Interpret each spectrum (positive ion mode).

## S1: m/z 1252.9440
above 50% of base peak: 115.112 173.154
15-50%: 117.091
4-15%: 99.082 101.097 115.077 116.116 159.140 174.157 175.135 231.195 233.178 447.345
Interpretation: Low-mass fragments fit 117.091 C6H13O2+, 115.112 C7H15O+, 101.097 C6H13O+. Retention time: 6.8 min.

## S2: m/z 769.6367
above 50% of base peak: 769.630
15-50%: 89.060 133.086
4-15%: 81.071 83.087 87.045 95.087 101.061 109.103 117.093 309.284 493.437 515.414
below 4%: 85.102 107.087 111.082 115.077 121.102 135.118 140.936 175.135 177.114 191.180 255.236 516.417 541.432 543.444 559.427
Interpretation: Low-mass fragments fit 133.086 C6H13O3+, 89.060 C4H9O2+. Commonly read as 133.086 (polyethylene glycol unit), 89.060 (polyethylene glycol unit), though other structures fit. Retention time: 6.8 min.

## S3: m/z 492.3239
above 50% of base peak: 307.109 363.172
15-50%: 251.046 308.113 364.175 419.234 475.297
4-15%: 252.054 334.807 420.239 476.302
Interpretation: [M+NH4]+ of C28H43O4P; best candidate, uncertain: bis(2,4-ditert-butylphenyl) hydrogen phosphate, CC(C)(C)c1ccc(OP(=O)(O)Oc2ccc(C(C)(C)C)cc2C(C)(C)C)c(C(C)(C)C)c1. Likely class: Organic phosphoric acids and derivatives. Retention time: 6.6 min.
Peak formulas, by exact mass: 251.046 C12H12O4P+ | 307.109 C16H20O4P+ | 363.172 C20H28O4P+ | 419.234 C24H36O4P+ | 475.297 C28H44O4P+
Structure candidates for C28H43O4P [M+NH4]+, most likely first: 0.63 bis(2,4-ditert-butylphenyl) hydrogen phosphate, CC(C)(C)c1ccc(OP(=O)(O)Oc2ccc(C(C)(C)C)cc2C(C)(C)C)c(C(C)(C)C)c1 | 0.04 bis(2,6-ditert-butylphenyl) hydrogen phosphate, CC(C)(C)c1cccc(C(C)(C)C)c1OP(=O)(O)Oc1c(C(C)(C)C)cccc1C(C)(C)C | 0.03 bis(3,5-ditert-butylphenyl) hydrogen phosphate, CC(C)(C)c1cc(OP(=O)(O)Oc2cc(C(C)(C)C)cc(C(C)(C)C)c2)cc(C(C)(C)C)c1 | 0.30 not listed

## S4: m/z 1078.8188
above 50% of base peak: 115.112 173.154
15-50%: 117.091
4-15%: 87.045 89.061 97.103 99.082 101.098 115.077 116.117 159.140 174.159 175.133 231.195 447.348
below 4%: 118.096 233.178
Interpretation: Low-mass fragments fit 117.091 C6H13O2+, 115.112 C7H15O+, 87.045 C4H7O2+. Retention time: 6.3 min.

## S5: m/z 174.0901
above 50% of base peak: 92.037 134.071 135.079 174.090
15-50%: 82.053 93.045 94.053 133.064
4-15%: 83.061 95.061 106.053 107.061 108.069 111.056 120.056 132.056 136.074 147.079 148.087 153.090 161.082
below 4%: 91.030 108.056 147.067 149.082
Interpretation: Low-mass fragments fit 134.071 C7H8N3+, 132.056 C7H6N3+, 120.056 C6H6N3+, 107.061 C6H7N2+. Retention time: 6.7 min.

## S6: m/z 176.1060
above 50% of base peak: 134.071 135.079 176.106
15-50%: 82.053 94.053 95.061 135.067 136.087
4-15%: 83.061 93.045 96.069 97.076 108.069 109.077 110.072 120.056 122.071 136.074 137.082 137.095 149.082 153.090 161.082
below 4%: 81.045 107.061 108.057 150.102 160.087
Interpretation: Low-mass fragments fit 149.082 C7H9N4+, 137.082 C6H9N4+, 135.067 C6H7N4+, 134.071 C7H8N3+, 122.071 C6H8N3+, 120.056 C6H6N3+, 110.072 C5H8N3+, 109.077 C6H9N2+. Retention time: 6.4 min.

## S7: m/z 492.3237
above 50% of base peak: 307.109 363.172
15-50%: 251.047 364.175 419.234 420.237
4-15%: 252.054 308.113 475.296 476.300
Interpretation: [M+NH4]+ of C28H43O4P; best candidate, uncertain: bis(2,4-ditert-butylphenyl) hydrogen phosphate, CC(C)(C)c1ccc(OP(=O)(O)Oc2ccc(C(C)(C)C)cc2C(C)(C)C)c(C(C)(C)C)c1. Likely class: Organic phosphoric acids and derivatives. Retention time: 6.5 min.
Peak formulas, by exact mass: 251.047 C12H12O4P+ | 307.109 C16H20O4P+ | 363.172 C20H28O4P+ | 419.234 C24H36O4P+
Structure candidates for C28H43O4P [M+NH4]+, most likely first: 0.64 bis(2,4-ditert-butylphenyl) hydrogen phosphate, CC(C)(C)c1ccc(OP(=O)(O)Oc2ccc(C(C)(C)C)cc2C(C)(C)C)c(C(C)(C)C)c1 | 0.04 bis(2,6-ditert-butylphenyl) hydrogen phosphate, CC(C)(C)c1cccc(C(C)(C)C)c1OP(=O)(O)Oc1c(C(C)(C)C)cccc1C(C)(C)C | 0.03 bis(3,5-ditert-butylphenyl) hydrogen phosphate, CC(C)(C)c1cc(OP(=O)(O)Oc2cc(C(C)(C)C)cc(C(C)(C)C)c2)cc(C(C)(C)C)c1 | 0.29 not listed

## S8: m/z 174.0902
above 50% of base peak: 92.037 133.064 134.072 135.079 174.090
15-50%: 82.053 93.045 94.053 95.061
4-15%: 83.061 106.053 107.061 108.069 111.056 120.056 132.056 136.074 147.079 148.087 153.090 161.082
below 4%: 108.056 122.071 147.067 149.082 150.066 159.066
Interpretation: Low-mass fragments fit 134.072 C7H8N3+, 132.056 C7H6N3+, 120.056 C6H6N3+, 107.061 C6H7N2+. Retention time: 6.5 min.

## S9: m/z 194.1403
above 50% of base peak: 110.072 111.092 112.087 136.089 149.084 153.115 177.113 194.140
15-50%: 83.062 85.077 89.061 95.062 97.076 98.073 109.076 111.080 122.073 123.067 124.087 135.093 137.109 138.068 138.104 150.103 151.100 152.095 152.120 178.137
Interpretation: Composition C9H16N5+; not identified further. Retention time: 6.7 min.

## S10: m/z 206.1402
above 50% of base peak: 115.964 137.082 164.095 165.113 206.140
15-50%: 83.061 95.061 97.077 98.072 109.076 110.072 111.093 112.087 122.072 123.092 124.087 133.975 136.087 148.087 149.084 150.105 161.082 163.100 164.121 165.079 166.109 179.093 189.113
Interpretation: Tentative composition C10H16N5+. Retention time: 6.7 min.
Peak formulas, by exact mass: 83.061 C4H7N2+ | 95.061 C5H7N2+ | 97.077 C5H9N2+ | 98.072 C4H8N3+ | 109.076 C6H9N2+ | 110.072 C5H8N3+ | 112.087 C5H10N3+ | 122.072 C6H8N3+ | 123.092 C7H11N2+ | 124.087 C6H10N3+ | 136.087 C7H10N3+ | 137.082 C6H9N4+ | 148.087 C8H10N3+ | 161.082 C8H9N4+ | 165.113 C8H13N4+ | 166.109 C7H12N5+ | 189.113 C10H13N4+ | 206.140 precursor

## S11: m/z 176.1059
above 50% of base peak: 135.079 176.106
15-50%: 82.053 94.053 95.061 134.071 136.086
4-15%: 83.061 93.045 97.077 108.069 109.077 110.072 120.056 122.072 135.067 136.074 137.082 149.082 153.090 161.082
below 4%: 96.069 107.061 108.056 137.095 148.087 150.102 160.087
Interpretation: Low-mass fragments fit 149.082 C7H9N4+, 137.082 C6H9N4+, 135.067 C6H7N4+, 134.071 C7H8N3+, 122.072 C6H8N3+, 120.056 C6H6N3+, 110.072 C5H8N3+, 109.077 C6H9N2+. Retention time: 6.8 min.

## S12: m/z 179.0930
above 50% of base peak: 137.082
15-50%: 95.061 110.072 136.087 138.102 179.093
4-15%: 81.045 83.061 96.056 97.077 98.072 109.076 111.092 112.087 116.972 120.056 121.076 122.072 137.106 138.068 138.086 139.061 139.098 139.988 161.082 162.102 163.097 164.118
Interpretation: Ion C8H11N4O+, likely [M+H]+ of C8H10N4O; structure open. Retention time: 6.9 min.
Peak formulas, by exact mass: 81.045 C4H5N2+ | 83.061 C4H7N2+ | 95.061 C5H7N2+ | 96.056 C4H6N3+ | 97.077 C5H9N2+ | 98.072 C4H8N3+ | 109.076 C6H9N2+ | 110.072 C5H8N3+ | 111.092 C6H11N2+ | 112.087 C5H10N3+ | 120.056 C6H6N3+ | 121.076 C7H9N2+ | 122.072 C6H8N3+ | 136.087 C7H10N3+ | 137.082 C6H9N4+ | 139.061 C5H7N4O+ | 161.082 C8H9N4+ | 179.093 precursor

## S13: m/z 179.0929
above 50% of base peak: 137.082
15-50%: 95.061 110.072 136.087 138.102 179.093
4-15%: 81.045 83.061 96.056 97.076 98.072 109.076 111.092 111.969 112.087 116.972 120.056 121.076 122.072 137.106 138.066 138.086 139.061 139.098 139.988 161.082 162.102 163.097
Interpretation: Ion C8H11N4O+, likely [M+H]+ of C8H10N4O; structure open. Retention time: 6.5 min.
Peak formulas, by exact mass: 81.045 C4H5N2+ | 83.061 C4H7N2+ | 95.061 C5H7N2+ | 96.056 C4H6N3+ | 97.076 C5H9N2+ | 98.072 C4H8N3+ | 109.076 C6H9N2+ | 110.072 C5H8N3+ | 111.092 C6H11N2+ | 112.087 C5H10N3+ | 120.056 C6H6N3+ | 121.076 C7H9N2+ | 122.072 C6H8N3+ | 136.087 C7H10N3+ | 137.082 C6H9N4+ | 138.066 C6H8N3O+ | 139.061 C5H7N4O+ | 161.082 C8H9N4+ | 179.093 precursor

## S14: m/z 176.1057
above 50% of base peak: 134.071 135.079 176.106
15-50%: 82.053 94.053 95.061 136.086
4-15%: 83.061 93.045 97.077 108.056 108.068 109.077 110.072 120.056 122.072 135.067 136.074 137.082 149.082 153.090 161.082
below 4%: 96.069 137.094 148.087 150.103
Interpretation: Low-mass fragments fit 135.067 C6H7N4+, 134.071 C7H8N3+, 122.072 C6H8N3+, 120.056 C6H6N3+, 110.072 C5H8N3+, 109.077 C6H9N2+. Retention time: 6.3 min.

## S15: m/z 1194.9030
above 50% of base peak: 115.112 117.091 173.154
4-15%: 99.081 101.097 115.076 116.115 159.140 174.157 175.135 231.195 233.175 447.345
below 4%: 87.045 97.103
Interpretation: Low-mass fragments fit 117.091 C6H13O2+, 115.112 C7H15O+, 115.076 C6H11O2+, 101.097 C6H13O+, 99.081 C6H11O+. Retention time: 6.5 min.

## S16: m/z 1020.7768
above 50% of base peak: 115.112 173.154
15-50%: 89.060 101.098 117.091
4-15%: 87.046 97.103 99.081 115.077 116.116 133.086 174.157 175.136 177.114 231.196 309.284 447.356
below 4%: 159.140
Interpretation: Tentative composition C52H110NO17+. Retention time: 6.2 min.
Peak formulas, by exact mass: 89.060 C4H9O2+ | 99.081 C6H11O+ | 115.112 C7H15O+ | 117.091 C6H13O2+ | 133.086 C6H13O3+ | 173.154 C10H21O2+ | 231.196 C13H27O3+
Structure candidates for C52H106O17 [M+NH4]+, most likely first: 0.31 CCCCOCC(C)OCC(C)OCC(C)OCC(C)OCC(C)OCC(C)OCC(C)OCC(C)OCC(C)OCC(C)OCC(C)OCC(C)OCC(C)OCC(C)OCC(C)OCC(C)O | 0.69 not listed

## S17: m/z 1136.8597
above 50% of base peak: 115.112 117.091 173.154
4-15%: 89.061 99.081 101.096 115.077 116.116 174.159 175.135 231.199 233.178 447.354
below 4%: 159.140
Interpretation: Low-mass fragments fit 117.091 C6H13O2+, 115.112 C7H15O+, 101.096 C6H13O+. Retention time: 6.5 min.

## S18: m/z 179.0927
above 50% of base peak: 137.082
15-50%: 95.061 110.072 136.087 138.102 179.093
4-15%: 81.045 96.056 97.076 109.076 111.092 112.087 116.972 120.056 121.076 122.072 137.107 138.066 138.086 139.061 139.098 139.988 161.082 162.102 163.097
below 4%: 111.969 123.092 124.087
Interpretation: Ion C8H11N4O+, likely [M+H]+ of C8H10N4O; structure open. Retention time: 6.8 min.
Peak formulas, by exact mass: 81.045 C4H5N2+ | 95.061 C5H7N2+ | 96.056 C4H6N3+ | 97.076 C5H9N2+ | 109.076 C6H9N2+ | 110.072 C5H8N3+ | 111.092 C6H11N2+ | 112.087 C5H10N3+ | 120.056 C6H6N3+ | 121.076 C7H9N2+ | 122.072 C6H8N3+ | 136.087 C7H10N3+ | 137.082 C6H9N4+ | 138.066 C6H8N3O+ | 139.061 C5H7N4O+ | 161.082 C8H9N4+ | 179.093 precursor

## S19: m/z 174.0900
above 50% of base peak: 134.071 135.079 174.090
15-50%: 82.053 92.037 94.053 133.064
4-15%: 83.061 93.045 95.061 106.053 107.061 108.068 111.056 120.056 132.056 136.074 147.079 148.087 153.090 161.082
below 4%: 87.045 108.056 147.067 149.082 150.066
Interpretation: Low-mass fragments fit 161.082 C8H9N4+, 134.071 C7H8N3+, 132.056 C7H6N3+, 120.056 C6H6N3+, 107.061 C6H7N2+, 95.061 C5H7N2+. Retention time: 6.3 min.

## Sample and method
Listed for the study as a whole: Homo sapiens, environmental samples
MS platform: Orbitrap (Q-Exactive)
Preparation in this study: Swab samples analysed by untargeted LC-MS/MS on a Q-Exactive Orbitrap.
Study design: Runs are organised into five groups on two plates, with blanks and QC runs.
Sample metadata: material: swab
